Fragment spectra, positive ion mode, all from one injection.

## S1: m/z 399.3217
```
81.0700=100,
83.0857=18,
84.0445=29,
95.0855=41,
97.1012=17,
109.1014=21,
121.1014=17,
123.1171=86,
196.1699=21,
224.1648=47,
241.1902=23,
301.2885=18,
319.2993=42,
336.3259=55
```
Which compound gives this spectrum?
Ion formula probably C22H43N2O4+.
Peak assignments: m/z 81.0700 C6H9+ | m/z 83.0857 C6H11+ | m/z 84.0445 C4H6NO+ | m/z 95.0855 C7H11+ | m/z 97.1012 C7H13+ | m/z 109.1014 C8H13+ | m/z 121.1014 C9H13+ | m/z 123.1171 C9H15+ | m/z 196.1699 C12H22NO+ | m/z 224.1648 C13H22NO2+

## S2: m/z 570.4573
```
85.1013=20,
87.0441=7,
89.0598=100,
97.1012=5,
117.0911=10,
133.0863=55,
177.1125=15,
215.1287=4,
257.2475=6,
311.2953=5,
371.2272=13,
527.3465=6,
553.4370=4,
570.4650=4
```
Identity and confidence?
Ion C29H64NO9+, likely [M+NH4]+ of C29H60O9; structure open. Class: Organooxygen compounds.
Structure candidates for C29H60O9 [M+NH4]+, most likely first: CCCCCCCCCCCCCOCCOCCOCCOCCOCCOCCOCCOCCO 24% | CCCCCCCCCCCCOCCOCCOCCOCCOCCOCCOCCOCCOC 4% | CC(C)CCCCCCCCCCOCCOCCOCCOCCOCCOCCOCCOCCO 3% | other 69%
Peak assignments: m/z 85.1013 C6H13+ | m/z 87.0441 C4H7O2+ | m/z 89.0598 C4H9O2+ | m/z 97.1012 C7H13+ | m/z 117.0911 C6H13O2+ | m/z 133.0863 C6H13O3+ | m/z 177.1125 C8H17O4+ | m/z 215.1287 C11H19O4+ | m/z 257.2475 C16H33O2+ | m/z 311.2953 C20H39O2+ | m/z 371.2272 C16H35O9+ | m/z 570.4650 precursor

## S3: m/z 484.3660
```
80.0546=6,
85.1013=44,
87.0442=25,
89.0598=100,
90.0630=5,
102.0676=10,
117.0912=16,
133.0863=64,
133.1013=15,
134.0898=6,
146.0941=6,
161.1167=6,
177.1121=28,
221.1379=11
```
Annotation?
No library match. No confident formula. Small ions: 133.1013 C10H13+, 133.0863 C6H13O3+, 117.0912 C6H13O2+, 89.0598 C4H9O2+, 87.0442 C4H7O2+, 85.1013 C6H13+.

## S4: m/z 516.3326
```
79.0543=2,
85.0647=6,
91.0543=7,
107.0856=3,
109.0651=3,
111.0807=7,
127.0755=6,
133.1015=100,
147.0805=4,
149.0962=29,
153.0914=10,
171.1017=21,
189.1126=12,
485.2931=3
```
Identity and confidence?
Ion formula probably C30H46NO6+. This scan alone may not settle the call.
Peak assignments: m/z 85.0647 C5H9O+ | m/z 91.0543 C7H7+ | m/z 111.0807 C7H11O+ | m/z 127.0755 C7H11O2+ | m/z 133.1015 C10H13+ | m/z 149.0962 C10H13O+ | m/z 153.0914 C9H13O2+ | m/z 171.1017 C9H15O3+ | m/z 189.1126 C9H17O4+

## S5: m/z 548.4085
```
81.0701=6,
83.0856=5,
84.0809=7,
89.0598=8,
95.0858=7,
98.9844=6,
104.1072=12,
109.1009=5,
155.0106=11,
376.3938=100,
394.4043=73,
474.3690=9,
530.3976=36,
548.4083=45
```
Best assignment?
Tentatively the lipid LPE O-24:2 (C29H58NO6P, [M+H]+). This scan alone may not settle the call.
Peak assignments: m/z 81.0701 C6H9+ | m/z 83.0856 C6H11+ | m/z 84.0809 C5H10N+ | m/z 95.0858 C7H11+ | m/z 98.9844 H4O4P+ | m/z 104.1072 C5H14NO+ | m/z 109.1009 C8H13+ | m/z 155.0106 C3H8O5P+ | m/z 376.3938 C26H50N+ | m/z 394.4043 C26H52NO+ | m/z 530.3976 C29H57NO5P+ (H2O lost) | m/z 548.4083 precursor

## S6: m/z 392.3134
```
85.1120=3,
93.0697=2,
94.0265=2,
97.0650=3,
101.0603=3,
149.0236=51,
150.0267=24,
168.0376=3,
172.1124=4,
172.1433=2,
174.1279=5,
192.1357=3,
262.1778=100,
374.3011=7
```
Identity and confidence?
Ion C22H43NNaO3+, likely [M+Na]+ of C22H43NO3; structure open. This scan alone may not settle the call.
Peak assignments: m/z 174.1279 C12H16N+ | m/z 262.1778 C14H25NNaO2+

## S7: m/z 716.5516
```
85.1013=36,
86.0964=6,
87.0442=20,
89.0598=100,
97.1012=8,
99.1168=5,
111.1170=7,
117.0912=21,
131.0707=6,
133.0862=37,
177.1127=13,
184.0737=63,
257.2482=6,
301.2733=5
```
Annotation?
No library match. No confident formula. Small ions: 133.0862 C6H13O3+, 131.0707 C6H11O3+, 117.0912 C6H13O2+, 111.1170 C8H15+, 99.1168 C7H15+, 97.1012 C7H13+, 89.0598 C4H9O2+, 87.0442 C4H7O2+, 86.0964 C5H12N+, 85.1013 C6H13+.

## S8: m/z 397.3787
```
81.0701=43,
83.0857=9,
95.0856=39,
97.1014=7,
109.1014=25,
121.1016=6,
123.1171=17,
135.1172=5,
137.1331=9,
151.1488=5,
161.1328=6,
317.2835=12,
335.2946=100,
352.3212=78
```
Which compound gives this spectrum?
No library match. Candidate ion formulas, none certain: C24H49N2O2+ (82% of fragment height). Losses from the precursor: C2H7N to 352.3212. Small ions: 161.1328 C12H17+, 137.1331 C10H17+, 135.1172 C10H15+, 123.1171 C9H15+, 121.1016 C9H13+, 109.1014 C8H13+, 97.1014 C7H13+, 95.0856 C7H11+, 83.0857 C6H11+, 81.0701 C6H9+.

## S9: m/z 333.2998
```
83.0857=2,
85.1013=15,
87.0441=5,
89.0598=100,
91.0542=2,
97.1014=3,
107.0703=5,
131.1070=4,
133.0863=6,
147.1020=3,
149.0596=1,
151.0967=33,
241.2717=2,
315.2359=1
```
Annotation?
[M+H]+ of C19H40O4; a weak lead is 2-[2-(2-tridecoxyethoxy)ethoxy]ethanol, CCCCCCCCCCCCCOCCOCCOCCO or something close to it. Class: Organooxygen compounds.
Structure candidates for C19H40O4 [M+H]+, most likely first: 2-[2-(2-tridecoxyethoxy)ethoxy]ethanol, CCCCCCCCCCCCCOCCOCCOCCO 62% | 2-[2-[2-(11-methyldodecoxy)ethoxy]ethoxy]ethanol, CC(C)CCCCCCCCCCOCCOCCOCCO 4% | other 34%
Peak assignments: m/z 85.1013 C6H13+ | m/z 87.0441 C4H7O2+ | m/z 107.0703 C4H11O3+ | m/z 151.0967 C6H15O4+

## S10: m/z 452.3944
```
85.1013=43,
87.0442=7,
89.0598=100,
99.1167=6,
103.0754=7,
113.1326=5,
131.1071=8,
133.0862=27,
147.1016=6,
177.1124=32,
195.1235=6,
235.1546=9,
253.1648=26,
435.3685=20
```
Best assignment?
[M+NH4]+ of C24H50O6; a weak lead is CCCCCCCCCCCCCCOCCOCCOCCOCCOCCO or something close to it. Class: Organooxygen compounds.
Structure candidates for C24H50O6 [M+NH4]+, most likely first: CCCCCCCCCCCCCCOCCOCCOCCOCCOCCO 64% | other 36%
Peak assignments: m/z 85.1013 C6H13+ | m/z 87.0442 C4H7O2+ | m/z 99.1167 C7H15+ | m/z 103.0754 C5H11O2+ | m/z 113.1326 C8H17+ | m/z 131.1071 C7H15O2+ | m/z 147.1016 C7H15O3+ | m/z 195.1235 C8H19O5+ | m/z 235.1546 C11H23O5+ | m/z 253.1648 C11H25O6+ | m/z 435.3685 C24H51O6+ (NH3 lost)

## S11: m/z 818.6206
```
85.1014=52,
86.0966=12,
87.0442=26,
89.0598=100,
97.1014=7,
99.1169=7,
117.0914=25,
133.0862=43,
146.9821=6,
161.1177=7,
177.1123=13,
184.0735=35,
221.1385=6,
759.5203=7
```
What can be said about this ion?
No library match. No confident formula. Small ions: 161.1177 C8H17O3+, 133.0862 C6H13O3+, 117.0914 C6H13O2+, 99.1169 C7H15+, 97.1014 C7H13+, 89.0598 C4H9O2+, 87.0442 C4H7O2+, 86.0966 C5H12N+, 85.1014 C6H13+.

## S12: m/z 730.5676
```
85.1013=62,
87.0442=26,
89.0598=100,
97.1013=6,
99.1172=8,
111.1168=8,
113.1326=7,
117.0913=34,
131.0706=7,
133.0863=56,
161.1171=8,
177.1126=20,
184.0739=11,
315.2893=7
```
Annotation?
[M+NH4]+ of C37H76O12; a weak lead is CCCCCCCCCCCCCCCOCCOCCOCCOCCOCCOCCOCCOCCOCCOCCOCCO or something close to it. Class: Organooxygen compounds.
Structure candidates for C37H76O12 [M+NH4]+, most likely first: CCCCCCCCCCCCCCCOCCOCCOCCOCCOCCOCCOCCOCCOCCOCCOCCO 41% | other 59%
Peak assignments: m/z 85.1013 C6H13+ | m/z 87.0442 C4H7O2+ | m/z 89.0598 C4H9O2+ | m/z 97.1013 C7H13+ | m/z 99.1172 C7H15+ | m/z 111.1168 C8H15+ | m/z 113.1326 C8H17+ | m/z 117.0913 C6H13O2+ | m/z 131.0706 C6H11O3+ | m/z 133.0863 C6H13O3+ | m/z 161.1171 C8H17O3+ | m/z 177.1126 C8H17O4+ | m/z 184.0739 C9H12O4+• | m/z 315.2893 C19H39O3+

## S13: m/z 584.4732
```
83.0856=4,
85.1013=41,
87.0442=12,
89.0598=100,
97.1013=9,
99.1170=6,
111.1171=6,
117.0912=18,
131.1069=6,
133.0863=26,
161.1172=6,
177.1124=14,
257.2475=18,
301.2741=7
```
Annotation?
[M+NH4]+ of C30H62O9; a weak lead is CCCCCCCCOCCOCCOCCOCCOCCOCCOCCOCCOCCCCCC or something close to it.
Peak assignments: m/z 83.0856 C6H11+ | m/z 85.1013 C6H13+ | m/z 87.0442 C4H7O2+ | m/z 89.0598 C4H9O2+ | m/z 97.1013 C7H13+ | m/z 99.1170 C7H15+ | m/z 111.1171 C8H15+ | m/z 117.0912 C6H13O2+ | m/z 131.1069 C7H15O2+ | m/z 133.0863 C6H13O3+ | m/z 161.1172 C8H17O3+ | m/z 177.1124 C8H17O4+ | m/z 257.2475 C16H33O2+ | m/z 301.2741 C18H37O3+

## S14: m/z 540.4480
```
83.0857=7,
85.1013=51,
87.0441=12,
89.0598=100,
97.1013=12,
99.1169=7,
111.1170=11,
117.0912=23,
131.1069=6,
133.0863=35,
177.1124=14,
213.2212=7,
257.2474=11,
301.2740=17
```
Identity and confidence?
[M+NH4]+ of C28H58O8; a weak lead is CCCCCCCCCCCCCCOCCOCCOCCOCCOCCOCCOCCO or something close to it. Class: Organooxygen compounds.
Structure candidates for C28H58O8 [M+NH4]+, most likely first: CCCCCCCCCCCCCCOCCOCCOCCOCCOCCOCCOCCO 16% | CCCCCCCCCCCCOCC(C)OCC(C)OCCOCCOCCOCCOCCO 6% | other 78%
Peak assignments: m/z 83.0857 C6H11+ | m/z 85.1013 C6H13+ | m/z 87.0441 C4H7O2+ | m/z 97.1013 C7H13+ | m/z 99.1169 C7H15+ | m/z 111.1170 C8H15+ | m/z 117.0912 C6H13O2+ | m/z 131.1069 C7H15O2+ | m/z 213.2212 C14H29O+ | m/z 257.2474 C16H33O2+

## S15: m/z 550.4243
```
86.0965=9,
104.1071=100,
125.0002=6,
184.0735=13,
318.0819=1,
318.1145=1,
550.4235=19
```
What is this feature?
Likely the lipid LPC O-21:1 (C29H60NO6P, [M+H]+).
Peak assignments: m/z 86.0965 C5H12N+ | m/z 104.1071 C5H14NO+ | m/z 125.0002 C2H6O4P+ | m/z 184.0735 C5H15NO4P+ | m/z 550.4235 precursor

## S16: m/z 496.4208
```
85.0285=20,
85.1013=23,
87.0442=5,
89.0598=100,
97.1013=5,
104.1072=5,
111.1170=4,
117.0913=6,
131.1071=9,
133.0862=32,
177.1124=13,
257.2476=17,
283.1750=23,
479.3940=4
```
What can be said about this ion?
Ion C26H58NO7+, likely [M+NH4]+ of C26H54O7; structure open. This scan alone may not settle the call.
Structure candidates for C26H54O7 [M+NH4]+, most likely first: 3,6,9,12,15,18-Hexaoxadotriacontan-1-ol, CCCCCCCCCCCCCCOCCOCCOCCOCCOCCOCCO 28% | CCCCCCCCCCCCC(C)OCCOCCOCCOCCOCCOCCO (in silico) 5% | other 67%
Peak assignments: m/z 85.0285 C4H5O2+ | m/z 85.1013 C6H13+ | m/z 87.0442 C4H7O2+ | m/z 97.1013 C7H13+ | m/z 117.0913 C6H13O2+ | m/z 131.1071 C7H15O2+ | m/z 257.2476 C16H33O2+ | m/z 283.1750 C12H27O7+

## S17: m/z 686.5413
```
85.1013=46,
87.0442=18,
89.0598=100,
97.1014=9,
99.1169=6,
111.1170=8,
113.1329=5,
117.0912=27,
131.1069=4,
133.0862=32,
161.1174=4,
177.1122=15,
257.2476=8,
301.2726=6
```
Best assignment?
[M+NH4]+ of C35H72O11; a weak lead is CCCCCCCCCCCCCCCOCCOCCOCCOCCOCCOCCOCCOCCOCCOCCO or something close to it. Class: Organooxygen compounds.
Peak assignments: m/z 85.1013 C6H13+ | m/z 87.0442 C4H7O2+ | m/z 89.0598 C4H9O2+ | m/z 97.1014 C7H13+ | m/z 99.1169 C7H15+ | m/z 111.1170 C8H15+ | m/z 113.1329 C8H17+ | m/z 117.0912 C6H13O2+ | m/z 131.1069 C7H15O2+ | m/z 133.0862 C6H13O3+ | m/z 161.1174 C8H17O3+ | m/z 177.1122 C8H17O4+ | m/z 257.2476 C16H33O2+

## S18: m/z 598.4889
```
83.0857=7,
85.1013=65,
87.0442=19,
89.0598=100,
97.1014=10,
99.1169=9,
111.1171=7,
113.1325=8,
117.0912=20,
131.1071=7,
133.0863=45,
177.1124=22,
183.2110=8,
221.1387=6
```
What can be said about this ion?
Ion C31H68NO9+, likely [M+NH4]+ of C31H64O9; structure open. Class: Organooxygen compounds.
Structure candidates for C31H64O9 [M+NH4]+, most likely first: CCCCCCCCCCCCOCCOCCOCCOCCOCCOCCOCCOCCOC(C)C 9% | CCCCCCCCCCCCOCC(C)OCC(C)OCC(C)OCCOCCOCCOCCOCCO 4% | other 87%
Peak assignments: m/z 83.0857 C6H11+ | m/z 85.1013 C6H13+ | m/z 87.0442 C4H7O2+ | m/z 97.1014 C7H13+ | m/z 99.1169 C7H15+ | m/z 111.1171 C8H15+ | m/z 113.1325 C8H17+ | m/z 117.0912 C6H13O2+ | m/z 131.1071 C7H15O2+ | m/z 183.2110 C13H27+

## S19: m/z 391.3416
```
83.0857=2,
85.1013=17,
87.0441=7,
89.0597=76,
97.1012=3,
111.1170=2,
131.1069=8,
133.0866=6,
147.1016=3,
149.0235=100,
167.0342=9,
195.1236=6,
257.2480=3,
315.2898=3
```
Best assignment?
The ion is C22H47O5+.

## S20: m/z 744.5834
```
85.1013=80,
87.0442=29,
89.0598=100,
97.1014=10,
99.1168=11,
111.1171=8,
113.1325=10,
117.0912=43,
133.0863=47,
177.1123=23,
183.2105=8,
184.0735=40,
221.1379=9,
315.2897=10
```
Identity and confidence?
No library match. No confident formula. Small ions: 133.0863 C6H13O3+, 117.0912 C6H13O2+, 113.1325 C8H17+, 111.1171 C8H15+, 99.1168 C7H15+, 97.1014 C7H13+, 89.0598 C4H9O2+, 87.0442 C4H7O2+, 85.1013 C6H13+.

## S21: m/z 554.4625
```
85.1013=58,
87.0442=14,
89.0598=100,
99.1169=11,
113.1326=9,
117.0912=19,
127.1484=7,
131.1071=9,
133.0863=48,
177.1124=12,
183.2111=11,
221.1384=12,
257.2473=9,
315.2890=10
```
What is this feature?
Ion C29H64NO8+, likely [M+NH4]+ of C29H60O8; structure open. Class: Organooxygen compounds.
Structure candidates for C29H60O8 [M+NH4]+, most likely first: CCCCCCCCCCCCCOCC(C)OCC(C)OCCOCCOCCOCCOCCO 27% | other 73%
Peak assignments: m/z 85.1013 C6H13+ | m/z 87.0442 C4H7O2+ | m/z 99.1169 C7H15+ | m/z 113.1326 C8H17+ | m/z 117.0912 C6H13O2+ | m/z 127.1484 C9H19+ | m/z 131.1071 C7H15O2+ | m/z 183.2111 C13H27+ | m/z 257.2473 C16H33O2+

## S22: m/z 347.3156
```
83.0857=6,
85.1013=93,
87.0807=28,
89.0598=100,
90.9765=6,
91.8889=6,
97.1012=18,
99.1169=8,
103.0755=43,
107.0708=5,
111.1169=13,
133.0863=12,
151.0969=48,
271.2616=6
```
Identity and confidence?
Ion C20H43O4+, likely [M+H]+ of C20H42O4; structure open. Class: Organooxygen compounds.
Structure candidates for C20H42O4 [M+H]+, most likely first: 2-[2-(2-tetradecoxyethoxy)ethoxy]ethanol, CCCCCCCCCCCCCCOCCOCCOCCO 16% | CCCCCCCCCCCCOCCOCC(C)OCC(C)O (in silico) 5% | other 79%
Peak assignments: m/z 83.0857 C6H11+ | m/z 85.1013 C6H13+ | m/z 87.0807 C5H11O+ | m/z 97.1012 C7H13+ | m/z 99.1169 C7H15+ | m/z 103.0755 C5H11O2+ | m/z 107.0708 C4H11O3+ | m/z 111.1169 C8H15+ | m/z 151.0969 C6H15O4+

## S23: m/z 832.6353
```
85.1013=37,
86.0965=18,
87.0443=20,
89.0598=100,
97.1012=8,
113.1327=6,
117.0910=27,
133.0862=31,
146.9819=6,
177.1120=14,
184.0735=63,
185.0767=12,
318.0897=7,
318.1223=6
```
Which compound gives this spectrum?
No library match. No confident formula. Small ions: 133.0862 C6H13O3+, 117.0910 C6H13O2+, 113.1327 C8H17+, 97.1012 C7H13+, 89.0598 C4H9O2+, 87.0443 C4H7O2+, 86.0965 C5H12N+, 85.1013 C6H13+.

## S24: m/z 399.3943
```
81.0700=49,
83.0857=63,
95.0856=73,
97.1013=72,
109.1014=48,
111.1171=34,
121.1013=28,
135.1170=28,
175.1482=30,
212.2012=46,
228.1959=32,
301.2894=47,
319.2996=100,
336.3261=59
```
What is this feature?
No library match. Candidate ion formulas, none certain: C24H51N2O2+ (87% of fragment height). Small ions: 135.1170 C10H15+, 121.1013 C9H13+, 111.1171 C8H15+, 109.1014 C8H13+, 97.1013 C7H13+, 95.0856 C7H11+, 83.0857 C6H11+, 81.0700 C6H9+.

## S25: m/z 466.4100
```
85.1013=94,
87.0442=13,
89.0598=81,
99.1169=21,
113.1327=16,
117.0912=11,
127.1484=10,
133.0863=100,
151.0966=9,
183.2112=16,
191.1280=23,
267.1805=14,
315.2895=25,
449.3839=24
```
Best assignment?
Ion C25H56NO6+, likely [M+NH4]+ of C25H52O6; structure open. Class: Organooxygen compounds.
Structure candidates for C25H52O6 [M+NH4]+, most likely first: CCCCCCCCCCCCCOCC(C)OCC(C)OCCOCCOCCO 10% | other 90%
Peak assignments: m/z 85.1013 C6H13+ | m/z 87.0442 C4H7O2+ | m/z 99.1169 C7H15+ | m/z 113.1327 C8H17+ | m/z 117.0912 C6H13O2+ | m/z 127.1484 C9H19+ | m/z 151.0966 C6H15O4+ | m/z 183.2112 C13H27+ | m/z 191.1280 C9H19O4+ | m/z 267.1805 C12H27O6+ | m/z 449.3839 C25H53O6+ (NH3 lost)

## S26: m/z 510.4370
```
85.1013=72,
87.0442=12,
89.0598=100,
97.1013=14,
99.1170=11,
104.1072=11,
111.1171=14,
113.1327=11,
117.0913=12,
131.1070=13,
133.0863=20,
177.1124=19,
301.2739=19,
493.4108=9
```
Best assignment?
[M+NH4]+ of C27H56O7; a weak lead is CCCCCCCCCCCCCCCOCCOCCOCCOCCOCCOCCO or something close to it. Class: Organooxygen compounds.
Peak assignments: m/z 85.1013 C6H13+ | m/z 87.0442 C4H7O2+ | m/z 97.1013 C7H13+ | m/z 99.1170 C7H15+ | m/z 111.1171 C8H15+ | m/z 113.1327 C8H17+ | m/z 117.0913 C6H13O2+ | m/z 131.1070 C7H15O2+ | m/z 493.4108 C27H57O7+ (NH3 lost)

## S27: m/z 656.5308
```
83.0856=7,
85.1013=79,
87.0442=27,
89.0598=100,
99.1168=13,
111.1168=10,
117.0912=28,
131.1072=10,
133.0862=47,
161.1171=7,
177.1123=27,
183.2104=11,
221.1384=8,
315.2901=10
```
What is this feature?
[M+NH4]+ of C34H70O10; a weak lead is CCCCCCCCCCCCCCCCOCCOCCOCCOCCOCCOCCOCCOCCOCCO or something close to it. Class: Organooxygen compounds.
Peak assignments: m/z 83.0856 C6H11+ | m/z 85.1013 C6H13+ | m/z 87.0442 C4H7O2+ | m/z 99.1168 C7H15+ | m/z 111.1168 C8H15+ | m/z 117.0912 C6H13O2+ | m/z 131.1072 C7H15O2+ | m/z 161.1171 C8H17O3+ | m/z 183.2104 C13H27+ | m/z 315.2901 C19H39O3+

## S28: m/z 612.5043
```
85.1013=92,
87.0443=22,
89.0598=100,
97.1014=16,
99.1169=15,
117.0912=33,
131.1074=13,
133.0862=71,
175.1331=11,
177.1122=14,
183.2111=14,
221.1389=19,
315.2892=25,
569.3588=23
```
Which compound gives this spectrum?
Ion C32H70NO9+, likely [M+NH4]+ of C32H66O9; structure open.
Structure candidates for C32H66O9 [M+NH4]+, most likely first: CCCCCCCCCCCCCOCCOCCOCCOCCOCCOCCOCCOCCOC(C)C 20% | CCCCCCCCCCCCCOCC(C)OCC(C)OCC(C)OCCOCCOCCOCCOCCO 18% | other 62%
Peak assignments: m/z 85.1013 C6H13+ | m/z 87.0443 C4H7O2+ | m/z 97.1014 C7H13+ | m/z 99.1169 C7H15+ | m/z 117.0912 C6H13O2+ | m/z 131.1074 C7H15O2+ | m/z 175.1331 C9H19O3+ | m/z 183.2111 C13H27+ | m/z 315.2892 C19H39O3+

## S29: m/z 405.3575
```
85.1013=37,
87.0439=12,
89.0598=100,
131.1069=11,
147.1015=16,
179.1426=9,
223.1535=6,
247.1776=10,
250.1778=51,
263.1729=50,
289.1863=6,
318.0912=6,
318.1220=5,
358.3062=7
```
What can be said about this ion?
Ion C23H49O5+, likely [M+H]+ of C23H48O5; structure open. Class: Organooxygen compounds. This scan alone may not settle the call.
Structure candidates for C23H48O5 [M+H]+, most likely first: CCCCCCCCCCCCCOCC(C)OCC(C)OCCOCCO 23% | other 77%
Peak assignments: m/z 85.1013 C6H13+ | m/z 87.0439 C4H7O2+ | m/z 131.1069 C7H15O2+ | m/z 147.1015 C7H15O3+ | m/z 179.1426 C12H19O+ | m/z 223.1535 C10H23O5+

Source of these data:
Acquired on: Q Exactive
Preparation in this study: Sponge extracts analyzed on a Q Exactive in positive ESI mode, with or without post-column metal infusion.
Material: sponge extract
Method: positive mode, no metal infusion
Data set: 06102022 QE pos-mode
Keywords: sponge, metal, halogen
